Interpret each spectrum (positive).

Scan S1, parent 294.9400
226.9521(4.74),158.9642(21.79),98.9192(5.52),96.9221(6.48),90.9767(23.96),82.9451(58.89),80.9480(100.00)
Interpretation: Likely inorganic or metal-containing ion. Elutes at 0.6 min.

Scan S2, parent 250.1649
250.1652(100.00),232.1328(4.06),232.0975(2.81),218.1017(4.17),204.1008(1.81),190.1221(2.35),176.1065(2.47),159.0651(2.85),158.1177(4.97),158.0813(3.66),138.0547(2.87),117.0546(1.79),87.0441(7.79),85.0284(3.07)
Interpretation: Tentative composition C11H24NO5+. This spectrum alone may not be enough to confirm it. Elutes at 0.6 min.

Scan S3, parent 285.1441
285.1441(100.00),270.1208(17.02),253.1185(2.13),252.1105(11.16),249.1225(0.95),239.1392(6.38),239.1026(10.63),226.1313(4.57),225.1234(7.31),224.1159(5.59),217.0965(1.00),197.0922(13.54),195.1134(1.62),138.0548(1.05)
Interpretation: [M+H]+ of C13H20N2O5, probably Palythene, CC=CNC1=C(OC)C(=NCC(=O)O)CC(O)(CO)C1. Likely class: Carboxylic acids and derivatives. Elutes at 0.9 min.
Structure candidates for C13H20N2O5 [M+H]+, most likely first: Palythene, CC=CNC1=C(OC)C(=NCC(=O)O)CC(O)(CO)C1: 0.76 | other: 0.24
Assigned peaks: m/z 285.1441 C13H21N2O5+ precursor | m/z 270.1208 C12H18N2O5+• | m/z 253.1185 C12H17N2O4+ loss of CH4O | m/z 252.1105 C12H16N2O4+• | m/z 239.1392 C12H19N2O3+ loss of CH2O2 | m/z 239.1026 C11H15N2O4+ loss of C2H6O | m/z 226.1313 C11H18N2O3+• | m/z 225.1234 C11H17N2O3+ (piece *N=C1CC(O)(CO)CC(NC=CC)=C1OC) | m/z 224.1159 C11H16N2O3+• | m/z 217.0965 C12H13N2O2+ loss of CH8O3 | m/z 197.0922 C9H13N2O3+ loss of C4H8O2 | m/z 195.1134 C10H15N2O2+ loss of C3H6O3 | m/z 138.0548 C7H8NO2+

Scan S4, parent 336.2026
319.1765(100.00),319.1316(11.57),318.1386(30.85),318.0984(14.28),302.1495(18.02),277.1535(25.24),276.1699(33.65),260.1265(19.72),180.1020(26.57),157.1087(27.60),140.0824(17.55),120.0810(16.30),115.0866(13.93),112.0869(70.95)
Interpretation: Losses from the precursor: NH3 to 319.1765. Tentative formulas, best first: C16H26N5O3+ (score 0.87, explains 79%). If right, neutral C16H25N5O3, [M+H]+. Under C16H26N5O3+: peaks explained: 319.1765 C16H23N4O3+, 276.1699 C15H22N3O2+, 180.1020 C10H14NO2+, 157.1087 C6H13N4O+, 140.0824 C6H10N3O+, 120.0810 C8H10N+, 115.0866 C5H11N2O+, 112.0869 C5H10N3+. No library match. Elutes at 2.8 min.

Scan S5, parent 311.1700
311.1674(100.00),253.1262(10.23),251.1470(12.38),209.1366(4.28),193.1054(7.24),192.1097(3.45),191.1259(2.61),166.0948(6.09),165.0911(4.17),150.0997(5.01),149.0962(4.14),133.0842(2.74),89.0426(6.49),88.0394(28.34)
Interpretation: Low-mass fragments fit 88.0394 C3H6NO2+. Formula: undetermined. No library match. Elutes at 3.3 min.

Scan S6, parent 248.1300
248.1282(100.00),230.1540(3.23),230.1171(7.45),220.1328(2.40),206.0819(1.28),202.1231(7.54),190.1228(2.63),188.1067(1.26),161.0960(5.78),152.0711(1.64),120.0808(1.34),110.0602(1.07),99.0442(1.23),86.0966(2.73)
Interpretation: Low-mass fragments fit 152.0711 C8H10NO2+, 120.0808 C8H10N+, 110.0602 C6H8NO+, 99.0442 C5H7O2+, 86.0966 C5H12N+. Possible markers: 120.0808 (phenylalanine immonium), 86.0966 (leucine or isoleucine immonium). Formula: undetermined. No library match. Elutes at 3.4 min.

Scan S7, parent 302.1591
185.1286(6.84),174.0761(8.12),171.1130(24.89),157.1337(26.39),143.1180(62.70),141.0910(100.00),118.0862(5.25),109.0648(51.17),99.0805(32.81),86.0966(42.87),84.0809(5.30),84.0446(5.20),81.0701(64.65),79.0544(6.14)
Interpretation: Losses from the precursor: C8H13NO5 to 99.0805. Low-mass fragments fit 171.1130 C8H15N2O2+, 157.1337 C8H17N2O+, 143.1180 C7H15N2O+, 141.0910 C8H13O2+, 118.0862 C5H12NO2+, 109.0648 C7H9O+, 99.0805 C6H11O+, 86.0966 C5H12N+, 84.0809 C5H10N+, 84.0446 C4H6NO+, 81.0701 C6H9+, 79.0544 C6H7+. Possible markers: 86.0966 (leucine or isoleucine immonium). Formula: undetermined. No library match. Elutes at 3.4 min.

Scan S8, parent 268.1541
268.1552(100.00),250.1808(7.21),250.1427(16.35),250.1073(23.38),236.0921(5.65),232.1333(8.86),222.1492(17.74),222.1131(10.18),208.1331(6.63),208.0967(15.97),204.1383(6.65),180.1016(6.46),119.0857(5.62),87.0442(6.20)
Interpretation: Tentative composition C14H22NO4+. Elutes at 3.5 min.
Assigned peaks: m/z 268.1552 C14H22NO4+ precursor | m/z 232.1333 C14H18NO2+ loss of 2 H2O | m/z 222.1492 C13H20NO2+ loss of CH2O2 | m/z 222.1131 C12H16NO3+ loss of C2H6O | m/z 208.1331 C12H18NO2+ loss of C2H4O2 | m/z 208.0967 C11H14NO3+ loss of C3H8O | m/z 204.1383 C13H18NO+ loss of CH2O2 + H2O | m/z 180.1016 C10H14NO2+ loss of C4H8O2 | m/z 119.0857 C9H11+ | m/z 87.0442 C4H7O2+

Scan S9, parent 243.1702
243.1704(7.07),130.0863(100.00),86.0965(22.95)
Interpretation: C12H23N2O3+; most likely C12H22N2O3 as [M+H]+. No structure assigned. Elutes at 3.6 min.
Structure candidates for C12H22N2O3 [M+H]+, most likely first: CCC(C)C(N)C(=O)N1CCCC1C(=O)OC (in silico): 0.10 | other: 0.90
Assigned peaks: m/z 243.1704 C12H23N2O3+ precursor | m/z 130.0863 C6H12NO2+ | m/z 86.0965 C5H12N+

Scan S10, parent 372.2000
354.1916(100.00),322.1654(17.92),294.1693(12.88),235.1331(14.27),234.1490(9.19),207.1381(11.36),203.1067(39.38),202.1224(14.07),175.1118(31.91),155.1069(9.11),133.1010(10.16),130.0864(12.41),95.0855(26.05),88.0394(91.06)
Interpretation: C18H30NO7+; most likely C18H29NO7 as [M+H]+. No structure assigned. Elutes at 3.8 min.
Assigned peaks: m/z 354.1916 C18H28NO6+ loss of H2O | m/z 322.1654 C17H24NO5+ loss of CH6O2 | m/z 294.1693 C16H24NO4+ loss of C2H6O3 | m/z 235.1331 C14H19O3+ | m/z 234.1490 C14H20NO2+ | m/z 207.1381 C13H19O2+ | m/z 203.1067 C13H15O2+ | m/z 202.1224 C13H16NO+ | m/z 175.1118 C12H15O+ | m/z 155.1069 C9H15O2+ | m/z 133.1010 C10H13+ | m/z 130.0864 C6H12NO2+ | m/z 95.0855 C7H11+ | m/z 88.0394 C3H6NO2+

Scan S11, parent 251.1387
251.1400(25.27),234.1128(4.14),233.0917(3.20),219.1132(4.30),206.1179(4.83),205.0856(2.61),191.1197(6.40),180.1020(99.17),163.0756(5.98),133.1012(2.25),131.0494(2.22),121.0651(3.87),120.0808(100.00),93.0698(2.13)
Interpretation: [M+H]+ of C13H18N2O3; a weak lead is COC(=O)C(Cc1ccccc1)NC(=O)C(C)N or something close to it. Likely class: Carboxylic acids and derivatives. Elutes at 3.9 min.
Structure candidates for C13H18N2O3 [M+H]+, most likely first: COC(=O)C(Cc1ccccc1)NC(=O)C(C)N: 0.64 | other: 0.36
Assigned peaks: m/z 251.1400 C13H19N2O3+ precursor | m/z 234.1128 C13H16NO3+ loss of NH3 | m/z 219.1132 C12H15N2O2+ loss of CH4O | m/z 206.1179 C12H16NO2+ loss of CH3NO | m/z 180.1020 C10H14NO2+ loss of C3H5NO | m/z 163.0756 C10H11O2+ loss of C3H8N2O | m/z 120.0808 C8H10N+

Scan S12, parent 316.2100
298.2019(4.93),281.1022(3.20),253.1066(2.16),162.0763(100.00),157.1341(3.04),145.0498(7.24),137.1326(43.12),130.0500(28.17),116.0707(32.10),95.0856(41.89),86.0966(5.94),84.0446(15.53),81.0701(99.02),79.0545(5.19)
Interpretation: C16H30NO5+; most likely C16H29NO5 as [M+H]+. No structure assigned. Elutes at 4.1 min.
Assigned peaks: m/z 298.2019 C16H28NO4+ loss of H2O | m/z 162.0763 C6H12NO4+ | m/z 145.0498 C6H9O4+ | m/z 137.1326 C10H17+ | m/z 130.0500 C5H8NO3+ | m/z 116.0707 C5H10NO2+ | m/z 95.0856 C7H11+ | m/z 86.0966 C5H12N+ | m/z 84.0446 C4H6NO+ | m/z 81.0701 C6H9+ | m/z 79.0545 C6H7+

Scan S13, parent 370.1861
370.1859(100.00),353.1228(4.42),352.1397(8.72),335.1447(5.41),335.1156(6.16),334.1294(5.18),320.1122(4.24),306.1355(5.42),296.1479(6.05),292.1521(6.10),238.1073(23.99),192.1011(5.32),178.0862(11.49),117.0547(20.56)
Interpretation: Tentative composition C18H28NO7+. A better scan would help confirm this. Elutes at 4.1 min.
Assigned peaks: m/z 370.1859 C18H28NO7+ precursor | m/z 238.1073 C12H16NO4+ | m/z 192.1011 C11H14NO2+ | m/z 178.0862 C10H12NO2+ | m/z 117.0547 C5H9O3+

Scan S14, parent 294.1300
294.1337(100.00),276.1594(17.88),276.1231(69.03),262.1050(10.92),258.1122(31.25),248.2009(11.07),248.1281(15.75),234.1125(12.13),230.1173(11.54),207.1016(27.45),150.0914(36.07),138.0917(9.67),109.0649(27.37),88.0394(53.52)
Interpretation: Losses from the precursor: CH4O to 262.1050. Low-mass fragments fit 150.0914 C9H12NO+, 138.0917 C8H12NO+, 109.0649 C7H9O+, 88.0394 C3H6NO2+. Formula: undetermined. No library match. Elutes at 4.2 min.

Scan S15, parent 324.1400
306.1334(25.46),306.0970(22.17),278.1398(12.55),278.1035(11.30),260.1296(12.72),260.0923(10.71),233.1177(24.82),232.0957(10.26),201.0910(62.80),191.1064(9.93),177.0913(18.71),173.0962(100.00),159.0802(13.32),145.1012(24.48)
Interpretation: Likely calcium adduct ion: CaC16H27NOCl+. Elutes at 4.3 min.

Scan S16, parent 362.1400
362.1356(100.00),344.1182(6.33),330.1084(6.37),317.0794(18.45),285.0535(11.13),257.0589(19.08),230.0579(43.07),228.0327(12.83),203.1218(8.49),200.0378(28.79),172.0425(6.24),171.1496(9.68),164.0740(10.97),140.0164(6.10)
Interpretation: Low-mass fragments fit 171.1496 C9H19N2O+. Formula: undetermined. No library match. Elutes at 4.3 min.

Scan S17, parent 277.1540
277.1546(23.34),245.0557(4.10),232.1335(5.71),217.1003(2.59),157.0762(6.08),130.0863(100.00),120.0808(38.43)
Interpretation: C15H21N2O3+; most likely C15H20N2O3 as [M+H]+. No structure assigned. Elutes at 4.3 min.
Assigned peaks: m/z 277.1546 C15H21N2O3+ precursor | m/z 232.1335 C14H18NO2+ loss of CH3NO | m/z 157.0762 C10H9N2+ | m/z 130.0863 C6H12NO2+ | m/z 120.0808 C8H10N+

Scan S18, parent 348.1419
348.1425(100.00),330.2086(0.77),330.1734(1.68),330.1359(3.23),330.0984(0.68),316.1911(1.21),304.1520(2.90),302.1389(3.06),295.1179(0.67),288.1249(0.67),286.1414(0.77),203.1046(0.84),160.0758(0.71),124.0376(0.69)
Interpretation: The ion is C16H23NNaO6+. Another ion of the same compound would help confirm this. Elutes at 4.3 min.

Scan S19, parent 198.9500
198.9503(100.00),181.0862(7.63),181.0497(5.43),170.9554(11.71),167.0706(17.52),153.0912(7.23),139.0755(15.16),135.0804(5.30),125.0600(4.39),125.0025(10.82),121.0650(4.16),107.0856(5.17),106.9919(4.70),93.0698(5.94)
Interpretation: Losses from the precursor: CO to 170.9554. Formula: undetermined. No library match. Elutes at 4.5 min.

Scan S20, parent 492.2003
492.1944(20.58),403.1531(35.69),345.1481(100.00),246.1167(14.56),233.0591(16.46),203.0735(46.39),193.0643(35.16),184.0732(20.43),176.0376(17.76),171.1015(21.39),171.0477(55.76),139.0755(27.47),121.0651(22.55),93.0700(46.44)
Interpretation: Tentative formulas, best first: C20H34N3O9S+ (score 0.53, explains 92%). Under C20H34N3O9S+: main product ions: 403.1531 C17H27N2O7S+, 345.1481 C15H25N2O5S+, 246.1167 C11H20NO3S+, 203.0735 C9H15O3S+, 176.0376 C6H10NO3S+, 171.1015 C9H15O3+, 171.0477 C8H11O2S+, 139.0755 C8H11O2+, 121.0651 C8H9O+, 93.0700 C7H9+. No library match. Elutes at 4.5 min.

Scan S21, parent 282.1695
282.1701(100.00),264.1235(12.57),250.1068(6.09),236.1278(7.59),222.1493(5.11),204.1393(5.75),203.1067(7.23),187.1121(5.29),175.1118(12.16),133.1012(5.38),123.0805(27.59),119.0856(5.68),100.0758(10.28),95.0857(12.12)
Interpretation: C15H24NO4+; most likely C15H23NO4 as [M+H]+. No structure assigned. Elutes at 4.6 min.
Assigned peaks: m/z 282.1701 C15H24NO4+ precursor | m/z 236.1278 C13H18NO3+ loss of C2H6O | m/z 222.1493 C13H20NO2+ loss of C2H4O2 | m/z 204.1393 C13H18NO+ loss of C2H6O3 | m/z 203.1067 C13H15O2+ loss of C2H9NO2 | m/z 187.1121 C13H15O+ loss of C2H9NO3 | m/z 175.1118 C12H15O+ | m/z 133.1012 C10H13+ | m/z 123.0805 C8H11O+ | m/z 119.0856 C9H11+ | m/z 100.0758 C5H10NO+ | m/z 95.0857 C7H11+

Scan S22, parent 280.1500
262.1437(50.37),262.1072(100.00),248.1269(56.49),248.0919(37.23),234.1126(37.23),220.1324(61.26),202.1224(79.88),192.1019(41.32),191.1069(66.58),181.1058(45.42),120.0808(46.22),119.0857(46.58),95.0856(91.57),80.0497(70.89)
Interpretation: Low-mass fragments fit 119.0857 C9H11+, 80.0497 C5H6N+. Formula: undetermined. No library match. Elutes at 4.6 min.

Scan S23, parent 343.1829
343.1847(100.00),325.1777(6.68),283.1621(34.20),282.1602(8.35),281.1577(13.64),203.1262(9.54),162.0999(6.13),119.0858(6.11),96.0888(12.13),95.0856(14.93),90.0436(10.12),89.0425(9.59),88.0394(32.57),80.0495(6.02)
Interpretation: Losses from the precursor: C2H4O2 to 283.1621. Low-mass fragments fit 119.0858 C9H11+, 95.0856 C7H11+, 88.0394 C3H6NO2+, 80.0495 C5H6N+. Formula: undetermined. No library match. Elutes at 4.6 min.

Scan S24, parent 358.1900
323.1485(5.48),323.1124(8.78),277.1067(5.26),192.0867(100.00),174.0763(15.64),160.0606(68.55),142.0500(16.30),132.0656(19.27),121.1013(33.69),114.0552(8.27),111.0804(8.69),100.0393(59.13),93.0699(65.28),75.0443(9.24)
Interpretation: Low-mass fragments fit 142.0500 C6H8NO3+, 132.0656 C5H10NO3+, 121.1013 C9H13+, 114.0552 C5H8NO2+, 111.0804 C7H11O+, 100.0393 C4H6NO2+, 93.0699 C7H9+, 75.0443 C3H7O2+. Formula: undetermined. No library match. Elutes at 4.8 min.

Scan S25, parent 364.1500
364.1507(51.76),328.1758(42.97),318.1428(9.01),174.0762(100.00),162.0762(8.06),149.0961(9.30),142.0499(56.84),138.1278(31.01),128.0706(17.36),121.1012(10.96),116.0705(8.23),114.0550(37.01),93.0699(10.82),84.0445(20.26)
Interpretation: Low-mass fragments fit 174.0762 C7H12NO4+, 162.0762 C6H12NO4+, 149.0961 C10H13O+, 142.0499 C6H8NO3+, 138.1278 C9H16N+, 128.0706 C6H10NO2+, 121.1012 C9H13+, 116.0705 C5H10NO2+, 114.0550 C5H8NO2+, 93.0699 C7H9+, 84.0445 C4H6NO+. Possible markers: 84.0445 (glutamate or glutamine fragment). Formula: undetermined. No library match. Elutes at 4.8 min.

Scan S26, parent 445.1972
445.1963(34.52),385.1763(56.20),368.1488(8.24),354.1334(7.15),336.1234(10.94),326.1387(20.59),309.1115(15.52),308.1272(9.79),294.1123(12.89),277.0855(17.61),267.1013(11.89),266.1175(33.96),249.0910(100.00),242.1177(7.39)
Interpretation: Losses from the precursor: C2H4O2 to 385.1763. Tentative formulas, best first: C23H29N2O7+ (score 0.43, explains 91%). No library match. Elutes at 4.9 min.

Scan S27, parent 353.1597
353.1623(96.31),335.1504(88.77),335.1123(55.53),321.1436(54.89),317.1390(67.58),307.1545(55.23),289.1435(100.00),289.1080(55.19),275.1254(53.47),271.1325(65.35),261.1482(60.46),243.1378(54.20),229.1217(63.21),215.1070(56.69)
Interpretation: C18H25O7+; most likely C18H24O7 as [M+H]+. No structure assigned. Elutes at 5.0 min.
Structure candidates for C18H24O7 [M+H]+, most likely first: CC1C(=O)OC2CC34C5CC(C(C)(C)C)C3C(O)OC4(C(=O)O5)C21O: 0.11 | C=C(C)C1C2OC(=O)C1C1(O)C3OC3C3(CCC(C)(O)O3)C1(C)C2O: 0.07 | CC(O)C1OC(=O)CC2C1CC1OC(=O)C3(C)C(O)C4OC4C2(C)C13 (in silico): 0.05 | other: 0.77
Assigned peaks: m/z 353.1623 C18H25O7+ precursor | m/z 317.1390 C18H21O5+ loss of 2 H2O | m/z 307.1545 C17H23O5+ loss of CH2O2 | m/z 289.1435 C17H21O4+ loss of CH2O2 + H2O | m/z 289.1080 C16H17O5+ loss of C2H8O2 | m/z 271.1325 C17H19O3+ loss of CH6O4 | m/z 261.1482 C16H21O3+ loss of C2H4O4 | m/z 243.1378 C16H19O2+ | m/z 229.1217 C15H17O2+ | m/z 215.1070 C14H15O2+

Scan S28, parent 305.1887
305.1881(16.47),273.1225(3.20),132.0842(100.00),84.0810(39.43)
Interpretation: Low-mass fragments fit 84.0810 C5H10N+. Possible markers: 84.0810 (lysine or pipecolate immonium). Tentative formulas, best first: C14H29N2O3S+ (score 0.08, explains 60%). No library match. Elutes at 5.0 min.

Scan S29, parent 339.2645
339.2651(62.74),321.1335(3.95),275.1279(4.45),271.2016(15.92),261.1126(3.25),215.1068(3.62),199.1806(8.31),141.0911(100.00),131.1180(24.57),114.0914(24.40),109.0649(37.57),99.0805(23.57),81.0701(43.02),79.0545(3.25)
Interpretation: Tentative composition C19H35N2O3+. Elutes at 5.1 min.
Assigned peaks: m/z 339.2651 C19H35N2O3+ precursor | m/z 271.2016 C14H27N2O3+ loss of C5H8 | m/z 199.1806 C11H23N2O+ | m/z 141.0911 C8H13O2+ | m/z 131.1180 C6H15N2O+ | m/z 114.0914 C6H12NO+ | m/z 109.0649 C7H9O+ | m/z 99.0805 C6H11O+ | m/z 81.0701 C6H9+

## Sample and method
Source given for the study: environmental samples
Mass spectrometer: Q Exactive
Preparation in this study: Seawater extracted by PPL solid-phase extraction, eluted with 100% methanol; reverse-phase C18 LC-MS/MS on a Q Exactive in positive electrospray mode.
Run details: method: C18 reverse phase, positive ESI, Q Exactive; extract: PPL solid-phase extraction, methanol elution; latitude and longitude as deposited: 34.85 N, 121.57 W; material: seawater dissolved organic matter
Data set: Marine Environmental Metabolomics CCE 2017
